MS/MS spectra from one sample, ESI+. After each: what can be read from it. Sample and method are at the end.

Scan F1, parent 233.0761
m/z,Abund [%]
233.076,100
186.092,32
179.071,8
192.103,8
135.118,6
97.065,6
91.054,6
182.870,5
Small ions: 91.054 C7H7+. No confident formula. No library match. Observed at 3.1 min.

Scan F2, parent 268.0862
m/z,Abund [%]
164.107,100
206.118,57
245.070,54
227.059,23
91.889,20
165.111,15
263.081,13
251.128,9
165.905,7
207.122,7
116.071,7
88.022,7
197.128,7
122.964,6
Small ions: 164.107 C10H14NO+, 116.071 C5H10NO2+. No confident formula. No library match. Observed at 3.1 min.

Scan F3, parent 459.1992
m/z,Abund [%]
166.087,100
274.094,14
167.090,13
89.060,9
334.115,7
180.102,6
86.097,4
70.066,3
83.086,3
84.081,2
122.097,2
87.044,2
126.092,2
Small ions: 89.060 C4H9O2+. Candidate ion formulas, none certain: C21H35N2O5S2+ (94% of fragment height). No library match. Observed at 3.0 min.

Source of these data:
Sample origin: Homo sapiens
Mass spectrometer: Q Exactive
Preparation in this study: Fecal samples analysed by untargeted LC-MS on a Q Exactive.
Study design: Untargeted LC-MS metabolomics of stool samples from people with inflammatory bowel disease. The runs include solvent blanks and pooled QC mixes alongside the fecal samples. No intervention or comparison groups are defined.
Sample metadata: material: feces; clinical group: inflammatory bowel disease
Data set: IBD Stool Samples Metabolomics
